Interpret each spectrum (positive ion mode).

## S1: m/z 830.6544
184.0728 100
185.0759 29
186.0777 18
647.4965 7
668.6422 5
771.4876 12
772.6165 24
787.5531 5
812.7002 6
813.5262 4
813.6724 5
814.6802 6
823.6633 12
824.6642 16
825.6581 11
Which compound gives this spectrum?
Best ion formula, uncertain: C47H91NO8P+. The selected precursor is its M+2 isotope peak. Observed at 7.9 min.

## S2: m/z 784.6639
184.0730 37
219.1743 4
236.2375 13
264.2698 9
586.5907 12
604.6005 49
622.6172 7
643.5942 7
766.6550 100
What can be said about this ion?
Losses from the precursor: H2O to 766.6550, C6H12O6 to 604.6005. Observed at 7.9 min.

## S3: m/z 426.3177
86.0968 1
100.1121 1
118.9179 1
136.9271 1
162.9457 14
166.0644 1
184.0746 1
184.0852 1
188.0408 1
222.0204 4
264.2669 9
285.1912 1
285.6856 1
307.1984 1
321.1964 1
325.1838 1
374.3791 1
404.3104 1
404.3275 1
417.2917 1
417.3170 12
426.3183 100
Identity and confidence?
Losses from the precursor: C6H10O5 to 264.2669. By mass alone: 100.1121 C6H14N+, 86.0968 C5H12N+. Observed at 7.7 min.

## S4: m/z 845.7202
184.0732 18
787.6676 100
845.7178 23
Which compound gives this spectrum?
Best ion formula, uncertain: C48H97N2O9+. This ion alone may not settle the call. (p = 0.61). Observed at 7.7 min.
Fragment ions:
845.7178: precursor
787.6676: C46H91O9+ loss of C2H6N2
184.0732: C9H12O4+•

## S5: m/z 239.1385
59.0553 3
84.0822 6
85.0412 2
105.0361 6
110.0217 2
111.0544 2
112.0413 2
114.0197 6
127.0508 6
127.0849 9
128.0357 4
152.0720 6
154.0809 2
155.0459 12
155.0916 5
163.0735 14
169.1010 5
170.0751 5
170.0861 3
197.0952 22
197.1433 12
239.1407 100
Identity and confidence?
Best ion formula, uncertain: C12H19N2O3+. This ion alone may not settle the call. Observed at 7.9 min.

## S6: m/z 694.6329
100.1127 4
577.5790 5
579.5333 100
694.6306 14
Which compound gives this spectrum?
Best ion formula, uncertain: C43H84NO5+. (p = 0.70). Observed at 8.0 min.
Fragment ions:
694.6306: precursor
579.5333: C37H71O4+

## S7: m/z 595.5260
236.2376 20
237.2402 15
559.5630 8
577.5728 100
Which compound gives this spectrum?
Best ion formula, uncertain: C37H71O5+. Some main peaks are unassigned, so the spectrum may be mixed. Observed at 7.9 min.

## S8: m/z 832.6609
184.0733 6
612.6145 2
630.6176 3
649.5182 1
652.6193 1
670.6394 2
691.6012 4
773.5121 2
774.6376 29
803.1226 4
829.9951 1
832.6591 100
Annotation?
Probably HexCer 42:2;O2, C48H91NO8, as [M+Na]+. This ion alone may not settle the call. (p = 0.76). Observed at 7.7 min.

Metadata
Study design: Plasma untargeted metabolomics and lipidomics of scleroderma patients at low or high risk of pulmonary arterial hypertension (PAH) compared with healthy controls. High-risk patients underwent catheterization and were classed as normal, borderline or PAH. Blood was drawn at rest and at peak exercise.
Run type: pooled QC
Method: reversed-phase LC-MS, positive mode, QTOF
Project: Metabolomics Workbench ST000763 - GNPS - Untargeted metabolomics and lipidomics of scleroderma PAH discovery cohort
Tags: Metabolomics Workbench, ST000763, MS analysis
